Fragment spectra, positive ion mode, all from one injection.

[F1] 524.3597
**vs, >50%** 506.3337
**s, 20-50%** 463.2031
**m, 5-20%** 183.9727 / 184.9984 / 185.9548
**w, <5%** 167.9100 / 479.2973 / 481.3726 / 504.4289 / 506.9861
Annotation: Best ion formula, uncertain: C26H53NO7P+. What was isolated is the M+2 isotope of that ion. It comes off at 19.1 min.

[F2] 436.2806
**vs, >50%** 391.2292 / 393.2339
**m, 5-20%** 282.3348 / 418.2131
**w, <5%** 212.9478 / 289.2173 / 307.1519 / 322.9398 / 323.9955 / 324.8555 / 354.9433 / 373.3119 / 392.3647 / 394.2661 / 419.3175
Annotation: Ion formula C21H43NO6P+; adduct and structure open. A better scan would help confirm this. Much of the strong signal is not assigned to this ion. It comes off at 19.0 min.

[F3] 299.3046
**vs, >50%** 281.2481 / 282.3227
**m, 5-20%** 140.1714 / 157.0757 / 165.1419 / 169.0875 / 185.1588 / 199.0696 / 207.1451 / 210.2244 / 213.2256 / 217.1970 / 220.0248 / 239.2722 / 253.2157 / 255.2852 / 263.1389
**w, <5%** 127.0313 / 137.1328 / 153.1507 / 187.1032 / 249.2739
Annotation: Best ion formula, uncertain: C18H39N2O+. A better scan would help confirm this. Much of the strong signal is not assigned to this ion. It comes off at 19.2 min.

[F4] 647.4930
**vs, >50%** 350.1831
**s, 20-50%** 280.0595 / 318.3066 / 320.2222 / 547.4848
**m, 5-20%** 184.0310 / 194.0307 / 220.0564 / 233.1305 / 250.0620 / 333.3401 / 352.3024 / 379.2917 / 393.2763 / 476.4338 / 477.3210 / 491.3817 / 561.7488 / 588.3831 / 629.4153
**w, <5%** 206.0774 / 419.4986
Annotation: Best ion formula, uncertain: C36H68N2NaO6+. A better scan would help confirm this. It comes off at 18.5 min.

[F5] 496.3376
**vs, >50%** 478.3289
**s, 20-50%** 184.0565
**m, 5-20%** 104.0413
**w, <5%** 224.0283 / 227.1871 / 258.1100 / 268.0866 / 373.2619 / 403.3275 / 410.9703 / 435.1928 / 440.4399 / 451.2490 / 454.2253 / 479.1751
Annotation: Best ion formula, uncertain: C24H51NO7P+. Possibly formed in the source. It comes off at 18.9 min.
Peaks: 478.3289 = C24H49NO6P+ loss of H2O

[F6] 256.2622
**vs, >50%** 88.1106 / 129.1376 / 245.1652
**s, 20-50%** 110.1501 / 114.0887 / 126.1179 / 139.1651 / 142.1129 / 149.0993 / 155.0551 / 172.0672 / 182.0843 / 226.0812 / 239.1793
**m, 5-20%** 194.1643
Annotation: Best ion formula, uncertain: C16H34NO+. A better scan would help confirm this. It comes off at 18.4 min.

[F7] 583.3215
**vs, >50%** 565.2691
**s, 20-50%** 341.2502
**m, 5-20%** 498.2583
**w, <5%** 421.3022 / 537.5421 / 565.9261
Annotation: Best ion formula, uncertain: C27H52O11P+. A better scan would help confirm this. Much of the strong signal is not assigned to this ion. It comes off at 18.9 min.

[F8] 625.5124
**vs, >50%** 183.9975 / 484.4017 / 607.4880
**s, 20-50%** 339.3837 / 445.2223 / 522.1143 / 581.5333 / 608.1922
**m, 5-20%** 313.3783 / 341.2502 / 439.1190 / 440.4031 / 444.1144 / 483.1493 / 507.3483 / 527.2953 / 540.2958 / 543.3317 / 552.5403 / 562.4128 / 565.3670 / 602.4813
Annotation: Best ion formula, uncertain: C36H69N2O6+. This ion alone may not settle the call. Much of the strong signal is not assigned to this ion. It comes off at 18.4 min.

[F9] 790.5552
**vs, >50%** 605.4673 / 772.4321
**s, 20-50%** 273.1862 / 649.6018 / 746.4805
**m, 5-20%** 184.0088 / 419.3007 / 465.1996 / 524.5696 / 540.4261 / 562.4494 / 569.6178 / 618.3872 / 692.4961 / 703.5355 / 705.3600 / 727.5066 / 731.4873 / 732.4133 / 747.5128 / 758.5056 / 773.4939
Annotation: Best ion formula, uncertain: C42H81NO10P+. It comes off at 19.3 min.

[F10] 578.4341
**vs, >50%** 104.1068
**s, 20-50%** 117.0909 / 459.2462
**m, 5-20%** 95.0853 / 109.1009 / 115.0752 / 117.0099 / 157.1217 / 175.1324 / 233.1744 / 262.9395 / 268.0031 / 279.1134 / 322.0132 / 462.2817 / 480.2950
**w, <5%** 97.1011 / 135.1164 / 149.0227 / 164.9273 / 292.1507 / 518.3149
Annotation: By mass alone: 117.0909 C6H13O2+, 115.0752 C6H11O2+, 109.1009 C8H13+, 104.1068 C5H14NO+, 95.0853 C7H11+. Often a marker: 104.1068 (choline); isomers are possible. It comes off at 18.2 min.

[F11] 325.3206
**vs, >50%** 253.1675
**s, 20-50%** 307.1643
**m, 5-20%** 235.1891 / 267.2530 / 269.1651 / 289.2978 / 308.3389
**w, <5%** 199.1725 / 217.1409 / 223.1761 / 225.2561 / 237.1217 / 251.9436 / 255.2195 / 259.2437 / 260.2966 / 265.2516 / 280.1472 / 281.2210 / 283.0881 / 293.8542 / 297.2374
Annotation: Best ion formula, uncertain: C20H41N2O+. A better scan would help confirm this. Much of the strong signal is not assigned to this ion. It comes off at 19.3 min.

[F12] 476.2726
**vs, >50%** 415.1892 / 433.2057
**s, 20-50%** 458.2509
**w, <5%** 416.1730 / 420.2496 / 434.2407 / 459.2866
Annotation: Ion formula C21H44NNaO7P+; adduct and structure open. A better scan would help confirm this. Much of the strong signal is not assigned to this ion. It comes off at 18.6 min.

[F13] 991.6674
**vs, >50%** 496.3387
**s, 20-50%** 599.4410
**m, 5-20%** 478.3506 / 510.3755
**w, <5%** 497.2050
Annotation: Ion formula C48H101N2O14P2+; adduct and structure open. A better scan would help confirm this. It comes off at 18.0 min.
Peaks: 599.4410 = C29H64N2O8P+; 478.3506 = C28H48NO5+

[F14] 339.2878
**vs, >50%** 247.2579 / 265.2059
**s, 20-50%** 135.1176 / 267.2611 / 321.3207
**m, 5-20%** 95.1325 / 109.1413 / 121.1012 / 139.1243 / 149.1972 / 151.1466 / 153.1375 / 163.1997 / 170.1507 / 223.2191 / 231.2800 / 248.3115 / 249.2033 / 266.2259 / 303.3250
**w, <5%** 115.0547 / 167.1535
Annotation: By mass alone: 121.1012 C9H13+. It comes off at 19.0 min.

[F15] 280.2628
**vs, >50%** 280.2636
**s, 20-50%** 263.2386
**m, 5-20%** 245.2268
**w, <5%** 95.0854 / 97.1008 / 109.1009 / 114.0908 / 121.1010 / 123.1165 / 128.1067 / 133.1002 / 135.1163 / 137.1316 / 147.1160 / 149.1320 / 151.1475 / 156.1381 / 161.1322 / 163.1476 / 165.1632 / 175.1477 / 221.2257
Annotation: Ion formula C18H34NO+; adduct and structure open. It comes off at 18.4 min.
Peaks: 280.2636 = C18H34NO+ precursor; 245.2268 = C18H29+ loss of H2O + NH3; 221.2257 = C16H29+ loss of C2H5NO; 165.1632 = C12H21+ loss of C6H13NO; 163.1476 = C12H19+ loss of C6H15NO; 156.1381 = C9H18NO+ loss of C9H16; 151.1475 = C11H19+ loss of C7H15NO; 149.1320 = C11H17+ loss of C7H17NO; 147.1160 = C11H15+ loss of C7H19NO; 137.1316 = C10H17+ loss of C8H17NO; 135.1163 = C10H15+ loss of C8H19NO; 133.1002 = C10H13+ loss of C8H21NO; 128.1067 = C7H14NO+ loss of C11H20; 123.1165 = C9H15+ loss of C9H19NO; 121.1010 = C9H13+ loss of C9H21NO; 114.0908 = C6H12NO+ loss of C12H22; 109.1009 = C8H13+ loss of C10H21NO; 97.1008 = C7H13+ loss of C11H21NO; 95.0854 = C7H11+ loss of C11H23NO

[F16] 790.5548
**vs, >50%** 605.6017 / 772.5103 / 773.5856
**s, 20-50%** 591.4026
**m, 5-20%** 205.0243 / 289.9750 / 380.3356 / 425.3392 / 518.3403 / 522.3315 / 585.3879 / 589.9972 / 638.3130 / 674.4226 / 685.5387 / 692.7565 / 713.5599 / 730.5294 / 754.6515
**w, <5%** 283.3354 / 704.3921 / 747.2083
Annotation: Best ion formula, uncertain: C42H81NO10P+. It comes off at 18.2 min.

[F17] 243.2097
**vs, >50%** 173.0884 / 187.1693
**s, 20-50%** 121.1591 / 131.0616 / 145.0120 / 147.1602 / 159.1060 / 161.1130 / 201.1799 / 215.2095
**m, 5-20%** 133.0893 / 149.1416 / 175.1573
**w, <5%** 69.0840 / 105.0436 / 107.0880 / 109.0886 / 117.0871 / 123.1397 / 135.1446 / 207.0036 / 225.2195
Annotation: Ion formula C18H27+; adduct and structure open. A better scan would help confirm this. Much of the strong signal is not assigned to this ion. It comes off at 18.8 min.

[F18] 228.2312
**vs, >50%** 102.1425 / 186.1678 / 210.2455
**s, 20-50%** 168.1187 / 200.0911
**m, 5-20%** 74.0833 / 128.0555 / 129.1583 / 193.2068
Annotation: Best ion formula, uncertain: C14H30NO+. A better scan would help confirm this. Much of the strong signal is not assigned to this ion. It comes off at 18.8 min.

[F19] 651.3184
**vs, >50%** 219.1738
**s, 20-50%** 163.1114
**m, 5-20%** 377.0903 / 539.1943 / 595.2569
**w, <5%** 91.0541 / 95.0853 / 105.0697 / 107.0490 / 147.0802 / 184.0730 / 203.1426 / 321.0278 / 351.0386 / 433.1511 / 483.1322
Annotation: Losses from the precursor: C4H8 to 595.2569. Ranked ion formulas (unconfirmed): C30H51O15+ (97% of fragment height). The first would be C30H50O15 as [M+H]+. Under C30H51O15+: assigned ions: 595.2569 C26H43O15+, 539.1943 C22H35O15+, 377.0903 C11H21O14+, 219.1738 C15H23O+, 163.1114 C11H15O+. It comes off at 19.3 min.

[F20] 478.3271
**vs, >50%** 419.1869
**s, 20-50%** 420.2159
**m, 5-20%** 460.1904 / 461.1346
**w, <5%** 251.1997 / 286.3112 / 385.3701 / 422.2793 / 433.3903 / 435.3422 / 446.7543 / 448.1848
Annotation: Best ion formula, uncertain: C24H49NO6P+. It comes off at 17.9 min.

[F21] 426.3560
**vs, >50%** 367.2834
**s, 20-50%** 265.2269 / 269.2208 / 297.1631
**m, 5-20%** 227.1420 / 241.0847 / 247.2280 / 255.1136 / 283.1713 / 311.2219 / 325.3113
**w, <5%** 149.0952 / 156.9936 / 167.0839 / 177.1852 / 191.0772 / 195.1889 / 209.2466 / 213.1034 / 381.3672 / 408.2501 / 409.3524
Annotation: Best ion formula, uncertain: C25H48NO4+. It comes off at 18.1 min.
Peaks: 367.2834 = C22H39O4+ loss of C3H9N; 311.2219 = C18H31O4+ loss of C7H17N; 247.2280 = C17H29N+•; 227.1420 = C16H19O+ loss of C9H29NO3

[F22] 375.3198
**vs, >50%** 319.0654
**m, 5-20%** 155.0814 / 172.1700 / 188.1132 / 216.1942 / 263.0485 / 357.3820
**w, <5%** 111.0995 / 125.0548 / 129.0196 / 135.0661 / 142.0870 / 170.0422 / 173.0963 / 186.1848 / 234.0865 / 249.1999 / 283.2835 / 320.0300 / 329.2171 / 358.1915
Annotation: By mass alone: 172.1700 C10H22NO+, 155.0814 C7H11N2O2+. It comes off at 18.5 min.

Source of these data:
Sample origin: Mus musculus
Acquired on: LTQ Orbitrap Velos
Sample metadata: method: LC-MS/MS lipidomics, positive mode, C18 150 mm; time: 1 days; material: brain cortex; treatment: mock (PBS); strain: C57BL/6J; extract: MPLEx chloroform/methanol, lipid phase
Project: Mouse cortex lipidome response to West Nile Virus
